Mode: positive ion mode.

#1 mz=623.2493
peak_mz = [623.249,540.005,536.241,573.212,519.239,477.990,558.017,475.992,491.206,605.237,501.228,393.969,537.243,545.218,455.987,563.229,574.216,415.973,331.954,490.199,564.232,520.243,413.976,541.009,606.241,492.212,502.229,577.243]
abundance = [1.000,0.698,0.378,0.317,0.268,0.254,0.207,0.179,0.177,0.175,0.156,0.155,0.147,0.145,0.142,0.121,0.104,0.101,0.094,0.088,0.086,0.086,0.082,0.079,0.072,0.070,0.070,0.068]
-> Likely formula C35H34N4O7 ([M+H]+, ion C35H35N4O7+). Observed at 7.6 min.

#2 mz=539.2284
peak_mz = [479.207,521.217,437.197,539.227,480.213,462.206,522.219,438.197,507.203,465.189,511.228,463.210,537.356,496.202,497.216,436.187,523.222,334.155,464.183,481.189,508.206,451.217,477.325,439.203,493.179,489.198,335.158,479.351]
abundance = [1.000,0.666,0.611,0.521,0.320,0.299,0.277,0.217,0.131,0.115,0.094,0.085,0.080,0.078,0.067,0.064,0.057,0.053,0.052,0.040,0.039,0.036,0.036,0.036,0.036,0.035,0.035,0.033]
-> Losses from the precursor: H2O to 521.217, CH4O to 507.203, C2H4O2 to 479.207. No formula scored well. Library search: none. Observed at 7.6 min.

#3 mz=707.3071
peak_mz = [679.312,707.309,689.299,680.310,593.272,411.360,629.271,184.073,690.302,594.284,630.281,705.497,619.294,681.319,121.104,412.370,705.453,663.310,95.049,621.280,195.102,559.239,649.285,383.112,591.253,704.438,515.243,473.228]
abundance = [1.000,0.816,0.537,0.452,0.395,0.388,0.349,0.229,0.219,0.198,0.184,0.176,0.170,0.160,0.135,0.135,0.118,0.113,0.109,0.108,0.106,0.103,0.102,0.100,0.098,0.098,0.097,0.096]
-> Tentative composition C40H43N4O8+. (p = 0.60). Observed at 7.6 min.
Peaks: 707.309: C40H43N4O8+ (precursor); 689.299: C40H41N4O7+ loss of H2O; 679.312: C39H43N4O7+ loss of CO; 630.281: C35H40N3O8+ loss of C5H3N; 629.271: C35H39N3O8+•; 621.280: C37H39N3O6+•; 619.294: C37H39N4O5+ loss of C3H4O3; 594.284: C37H40NO6+; 559.239: C39H31N2O2+; 195.102: C11H15O3+; 95.049: C6H7O+

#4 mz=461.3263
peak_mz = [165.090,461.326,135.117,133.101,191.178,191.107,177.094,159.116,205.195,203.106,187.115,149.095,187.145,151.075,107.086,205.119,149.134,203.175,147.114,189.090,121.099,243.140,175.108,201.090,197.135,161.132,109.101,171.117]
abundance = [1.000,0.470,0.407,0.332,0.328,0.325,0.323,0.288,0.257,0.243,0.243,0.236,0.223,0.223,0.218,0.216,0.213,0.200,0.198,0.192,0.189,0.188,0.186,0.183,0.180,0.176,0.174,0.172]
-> Tentative composition C28H45O5+. Observed at 7.7 min.

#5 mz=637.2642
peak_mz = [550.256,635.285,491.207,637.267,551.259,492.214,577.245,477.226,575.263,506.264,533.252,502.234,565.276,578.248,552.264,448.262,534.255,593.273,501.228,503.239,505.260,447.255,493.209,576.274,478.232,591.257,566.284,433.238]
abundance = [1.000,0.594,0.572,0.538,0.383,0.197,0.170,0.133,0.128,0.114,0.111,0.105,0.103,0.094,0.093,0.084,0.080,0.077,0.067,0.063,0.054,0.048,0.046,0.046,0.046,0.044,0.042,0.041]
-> Losses from the precursor: C2H4O2 to 577.245, C6H10O4 to 491.207. No formula scored well. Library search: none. Observed at 7.8 min.

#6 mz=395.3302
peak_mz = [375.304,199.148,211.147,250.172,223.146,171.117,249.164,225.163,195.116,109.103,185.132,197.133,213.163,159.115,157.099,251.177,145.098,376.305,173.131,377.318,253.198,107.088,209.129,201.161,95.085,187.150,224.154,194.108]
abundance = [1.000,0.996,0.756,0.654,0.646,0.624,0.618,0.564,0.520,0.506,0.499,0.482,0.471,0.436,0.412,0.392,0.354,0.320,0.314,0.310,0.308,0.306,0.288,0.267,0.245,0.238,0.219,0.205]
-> Tentative composition C28H43O+. Observed at 8.1 min.

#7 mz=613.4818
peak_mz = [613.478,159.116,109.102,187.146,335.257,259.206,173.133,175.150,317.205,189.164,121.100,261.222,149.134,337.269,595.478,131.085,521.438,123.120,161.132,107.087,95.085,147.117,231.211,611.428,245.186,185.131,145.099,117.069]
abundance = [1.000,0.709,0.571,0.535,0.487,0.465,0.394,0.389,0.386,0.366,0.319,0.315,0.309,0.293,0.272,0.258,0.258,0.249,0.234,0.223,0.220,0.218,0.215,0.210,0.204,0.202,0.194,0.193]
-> Ion formula C39H65O5+; adduct and structure open. A better scan would help confirm this. Observed at 8.3 min.

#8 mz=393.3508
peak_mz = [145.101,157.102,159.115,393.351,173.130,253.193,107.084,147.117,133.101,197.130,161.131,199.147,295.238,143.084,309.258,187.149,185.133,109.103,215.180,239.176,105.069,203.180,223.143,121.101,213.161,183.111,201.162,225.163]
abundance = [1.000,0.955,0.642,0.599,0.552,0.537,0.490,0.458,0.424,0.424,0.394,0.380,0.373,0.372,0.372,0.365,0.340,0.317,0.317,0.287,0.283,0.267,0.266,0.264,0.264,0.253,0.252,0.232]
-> Ion formula C29H45+; adduct and structure open. Observed at 8.3 min.

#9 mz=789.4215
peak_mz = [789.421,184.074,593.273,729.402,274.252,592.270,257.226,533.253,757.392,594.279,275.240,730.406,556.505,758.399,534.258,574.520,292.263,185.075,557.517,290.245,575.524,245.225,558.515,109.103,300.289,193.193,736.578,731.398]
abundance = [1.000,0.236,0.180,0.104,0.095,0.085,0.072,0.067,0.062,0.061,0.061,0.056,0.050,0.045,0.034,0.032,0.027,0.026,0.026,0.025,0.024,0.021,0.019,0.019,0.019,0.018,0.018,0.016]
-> Losses from the precursor: C2H4O2 to 729.402. No formula scored well. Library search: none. Observed at 8.5 min.

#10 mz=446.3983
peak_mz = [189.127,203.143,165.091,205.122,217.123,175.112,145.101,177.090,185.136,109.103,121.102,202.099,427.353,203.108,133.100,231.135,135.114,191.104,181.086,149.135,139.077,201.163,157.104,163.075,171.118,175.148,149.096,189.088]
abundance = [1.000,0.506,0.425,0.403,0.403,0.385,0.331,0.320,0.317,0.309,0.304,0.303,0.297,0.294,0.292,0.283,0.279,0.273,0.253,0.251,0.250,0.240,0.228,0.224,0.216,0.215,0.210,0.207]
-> Tentative composition C29H52NO2+. Observed at 8.5 min.

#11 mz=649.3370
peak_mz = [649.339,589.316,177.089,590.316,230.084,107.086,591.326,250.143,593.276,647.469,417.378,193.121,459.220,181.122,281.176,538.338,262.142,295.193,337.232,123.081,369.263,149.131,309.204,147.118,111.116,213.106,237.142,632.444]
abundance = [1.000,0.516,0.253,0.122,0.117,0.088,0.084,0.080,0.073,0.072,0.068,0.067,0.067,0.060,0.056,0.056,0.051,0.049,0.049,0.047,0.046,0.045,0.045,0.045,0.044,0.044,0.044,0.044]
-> Tentative composition C39H45N4O5+. (p = 0.81). Observed at 8.7 min.
Peaks: 649.339: C39H45N4O5+ (precursor); 593.276: C35H37N4O5+ loss of C4H8; 590.316: C38H42N2O4+•; 589.316: C37H41N4O3+ loss of C2H4O2; 250.143: C14H20NO3+; 230.084: C16H10N2+•; 193.121: C12H17O2+; 181.122: C11H17O2+; 177.089: C9H11N3O+•; 147.118: C11H15+; 123.081: C8H11O+; 111.116: C8H15+; 107.086: C8H11+

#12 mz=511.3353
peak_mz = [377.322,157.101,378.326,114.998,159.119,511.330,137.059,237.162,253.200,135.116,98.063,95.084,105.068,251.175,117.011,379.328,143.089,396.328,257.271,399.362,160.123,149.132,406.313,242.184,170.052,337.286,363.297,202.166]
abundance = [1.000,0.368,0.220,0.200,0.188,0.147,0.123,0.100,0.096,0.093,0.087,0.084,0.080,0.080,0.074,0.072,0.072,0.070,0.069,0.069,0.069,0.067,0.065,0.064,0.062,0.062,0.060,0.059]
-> Fragments with one fitting formula: 157.101 C12H13+, 149.132 C11H17+, 135.116 C10H15+. No formula scored well. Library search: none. Observed at 8.8 min.

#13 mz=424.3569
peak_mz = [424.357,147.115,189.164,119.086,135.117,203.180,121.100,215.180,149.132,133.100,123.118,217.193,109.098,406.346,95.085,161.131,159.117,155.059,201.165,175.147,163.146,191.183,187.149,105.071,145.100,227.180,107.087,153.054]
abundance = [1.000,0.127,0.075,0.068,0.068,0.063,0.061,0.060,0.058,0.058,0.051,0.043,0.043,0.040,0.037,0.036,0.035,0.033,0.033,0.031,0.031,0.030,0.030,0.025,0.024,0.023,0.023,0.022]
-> Likely formula C29H45NO ([M+H]+, ion C29H46NO+). Observed at 9.0 min.

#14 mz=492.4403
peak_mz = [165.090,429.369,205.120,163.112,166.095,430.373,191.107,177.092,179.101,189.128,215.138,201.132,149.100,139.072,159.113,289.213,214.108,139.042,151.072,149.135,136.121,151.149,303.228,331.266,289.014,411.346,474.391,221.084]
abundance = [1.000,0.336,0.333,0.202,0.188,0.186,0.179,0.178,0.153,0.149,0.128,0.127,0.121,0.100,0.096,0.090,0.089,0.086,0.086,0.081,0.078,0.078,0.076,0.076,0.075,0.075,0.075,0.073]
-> Tentative composition C31H58NO3+. Observed at 9.1 min.

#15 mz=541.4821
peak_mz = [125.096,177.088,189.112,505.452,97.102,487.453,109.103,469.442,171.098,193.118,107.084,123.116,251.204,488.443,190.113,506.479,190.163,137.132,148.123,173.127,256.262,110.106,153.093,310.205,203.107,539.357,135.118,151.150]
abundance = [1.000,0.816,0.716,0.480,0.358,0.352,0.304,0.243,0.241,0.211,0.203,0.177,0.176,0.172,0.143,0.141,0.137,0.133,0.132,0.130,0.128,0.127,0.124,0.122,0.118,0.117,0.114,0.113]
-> Tentative composition C33H65O5+. Much of the strong signal is not assigned to this ion. Observed at 9.1 min.

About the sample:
Organism or sample type: Atta texana
Acquired on: maXis
Study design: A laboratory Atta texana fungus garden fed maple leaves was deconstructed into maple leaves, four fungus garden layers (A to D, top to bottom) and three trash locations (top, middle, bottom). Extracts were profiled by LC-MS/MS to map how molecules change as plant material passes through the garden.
Setting: fungus garden layer A
Method: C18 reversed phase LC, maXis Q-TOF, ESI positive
Material: fungus garden
Extract: dichloromethane-methanol (2:1)
Dataset: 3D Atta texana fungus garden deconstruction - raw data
Keywords: Atta texana, Fungus-growing Atta texana
Repository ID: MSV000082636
